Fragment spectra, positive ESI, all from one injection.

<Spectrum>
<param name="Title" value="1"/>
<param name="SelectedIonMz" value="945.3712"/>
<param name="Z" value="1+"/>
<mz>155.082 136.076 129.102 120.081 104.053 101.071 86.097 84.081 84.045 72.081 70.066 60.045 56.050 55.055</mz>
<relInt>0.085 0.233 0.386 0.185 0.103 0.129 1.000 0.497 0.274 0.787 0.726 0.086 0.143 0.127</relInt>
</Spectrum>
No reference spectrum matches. No confident formula. Elutes at 9.4 min.

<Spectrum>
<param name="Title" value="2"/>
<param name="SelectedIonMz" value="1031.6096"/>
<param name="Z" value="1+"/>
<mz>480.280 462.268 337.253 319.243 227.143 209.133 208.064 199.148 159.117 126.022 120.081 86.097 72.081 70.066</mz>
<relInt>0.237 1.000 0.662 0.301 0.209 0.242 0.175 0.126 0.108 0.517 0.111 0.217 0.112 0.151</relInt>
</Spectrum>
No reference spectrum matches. No confident formula. Elutes at 9.3 min.

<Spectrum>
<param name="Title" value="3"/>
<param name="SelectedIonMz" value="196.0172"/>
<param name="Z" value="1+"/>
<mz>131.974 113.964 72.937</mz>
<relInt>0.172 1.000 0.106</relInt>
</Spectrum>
Likely inorganic or metal-containing ion. Confidence 0.80. Elutes at 15.0 min.

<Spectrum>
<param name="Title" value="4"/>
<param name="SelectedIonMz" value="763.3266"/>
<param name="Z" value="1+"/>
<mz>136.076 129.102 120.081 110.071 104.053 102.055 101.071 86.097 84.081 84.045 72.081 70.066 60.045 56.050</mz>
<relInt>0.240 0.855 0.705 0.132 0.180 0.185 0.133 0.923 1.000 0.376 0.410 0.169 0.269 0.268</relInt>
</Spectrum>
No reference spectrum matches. No confident formula. Elutes at 6.6 min.

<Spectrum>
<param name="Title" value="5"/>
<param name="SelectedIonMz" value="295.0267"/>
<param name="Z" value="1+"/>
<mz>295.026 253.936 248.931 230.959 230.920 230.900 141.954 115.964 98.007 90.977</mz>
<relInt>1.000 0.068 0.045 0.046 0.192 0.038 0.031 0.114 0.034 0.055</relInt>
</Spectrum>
Likely inorganic or metal-containing ion. Confidence 0.65. Elutes at 14.1 min.

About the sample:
Organism or sample type: Mus musculus
MS platform: Q Exactive
Preparation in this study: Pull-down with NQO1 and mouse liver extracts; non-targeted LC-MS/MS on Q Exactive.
Run details: material: liver extract
Study: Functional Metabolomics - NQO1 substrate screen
